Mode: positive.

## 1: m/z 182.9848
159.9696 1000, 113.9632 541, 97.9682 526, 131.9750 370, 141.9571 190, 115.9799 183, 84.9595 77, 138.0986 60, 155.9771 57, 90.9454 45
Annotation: Reads as inorganic or metal-containing ion. Estimated probability 0.80. RT 10.2 min.

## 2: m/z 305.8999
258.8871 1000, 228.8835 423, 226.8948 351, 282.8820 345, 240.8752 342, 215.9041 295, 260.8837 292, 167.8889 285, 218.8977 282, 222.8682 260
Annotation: Reads as inorganic or metal-containing ion. Estimated probability 0.65. RT 10.2 min.

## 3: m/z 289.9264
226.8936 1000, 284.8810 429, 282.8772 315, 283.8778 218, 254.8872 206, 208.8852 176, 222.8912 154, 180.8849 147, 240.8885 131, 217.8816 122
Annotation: Reads as inorganic or metal-containing ion. Estimated probability 0.65. RT 10.2 min.

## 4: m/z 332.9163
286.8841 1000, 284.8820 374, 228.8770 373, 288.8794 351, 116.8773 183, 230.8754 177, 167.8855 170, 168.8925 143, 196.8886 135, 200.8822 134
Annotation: Reads as inorganic or metal-containing ion. Estimated probability 0.80. RT 10.2 min.

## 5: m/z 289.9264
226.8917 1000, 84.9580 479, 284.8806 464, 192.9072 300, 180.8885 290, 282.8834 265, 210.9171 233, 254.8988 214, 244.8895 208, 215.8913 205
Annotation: Reads as inorganic or metal-containing ion. Estimated probability 0.65. RT 10.2 min.

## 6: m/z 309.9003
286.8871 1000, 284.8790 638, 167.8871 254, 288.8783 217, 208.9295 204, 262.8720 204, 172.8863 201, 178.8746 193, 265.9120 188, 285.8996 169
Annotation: Reads as inorganic or metal-containing ion. Estimated probability 0.65. RT 10.2 min.

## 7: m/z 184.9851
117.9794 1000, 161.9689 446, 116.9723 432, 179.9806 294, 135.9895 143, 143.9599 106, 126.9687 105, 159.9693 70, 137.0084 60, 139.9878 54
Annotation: Reads as inorganic or metal-containing ion. Estimated probability 0.80. RT 10.2 min.

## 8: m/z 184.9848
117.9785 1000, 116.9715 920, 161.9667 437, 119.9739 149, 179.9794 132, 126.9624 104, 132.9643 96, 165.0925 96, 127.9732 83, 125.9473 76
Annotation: Reads as inorganic or metal-containing ion. Estimated probability 0.80. RT 10.2 min.

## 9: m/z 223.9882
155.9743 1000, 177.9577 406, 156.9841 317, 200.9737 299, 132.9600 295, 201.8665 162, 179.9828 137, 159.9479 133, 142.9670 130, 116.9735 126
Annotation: Reads as inorganic or metal-containing ion. Estimated probability 0.65. RT 10.1 min.

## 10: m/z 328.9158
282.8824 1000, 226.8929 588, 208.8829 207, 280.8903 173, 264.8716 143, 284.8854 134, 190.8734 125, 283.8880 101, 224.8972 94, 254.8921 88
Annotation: Reads as inorganic or metal-containing ion. Estimated probability 0.80. RT 10.2 min.

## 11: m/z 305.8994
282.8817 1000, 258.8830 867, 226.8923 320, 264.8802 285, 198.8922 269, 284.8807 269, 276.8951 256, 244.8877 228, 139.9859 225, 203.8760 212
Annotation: Reads as inorganic or metal-containing ion. Estimated probability 0.65. RT 10.2 min.

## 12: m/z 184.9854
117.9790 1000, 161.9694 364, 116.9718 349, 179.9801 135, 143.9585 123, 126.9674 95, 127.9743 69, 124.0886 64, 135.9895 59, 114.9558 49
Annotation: Reads as inorganic or metal-containing ion. Estimated probability 0.80. RT 10.2 min.

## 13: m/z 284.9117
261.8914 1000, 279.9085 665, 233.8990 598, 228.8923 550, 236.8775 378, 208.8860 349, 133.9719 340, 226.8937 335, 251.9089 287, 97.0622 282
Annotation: Reads as inorganic or metal-containing ion. Estimated probability 0.65. RT 10.1 min.

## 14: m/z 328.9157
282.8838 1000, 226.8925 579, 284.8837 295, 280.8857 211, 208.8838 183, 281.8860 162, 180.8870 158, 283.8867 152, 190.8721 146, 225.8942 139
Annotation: Reads as inorganic or metal-containing ion. Estimated probability 0.80. RT 10.2 min.

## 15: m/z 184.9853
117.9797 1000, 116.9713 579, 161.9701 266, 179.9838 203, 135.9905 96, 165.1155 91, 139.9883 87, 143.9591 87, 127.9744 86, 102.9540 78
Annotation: Reads as inorganic or metal-containing ion. Estimated probability 0.80. RT 10.2 min.

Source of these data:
Source: Homo sapiens
MS platform: maXis
Study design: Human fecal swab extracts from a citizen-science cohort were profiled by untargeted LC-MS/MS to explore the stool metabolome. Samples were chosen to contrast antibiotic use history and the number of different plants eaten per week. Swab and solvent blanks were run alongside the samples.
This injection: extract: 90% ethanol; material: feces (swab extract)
Data set: AMG 500 09202016
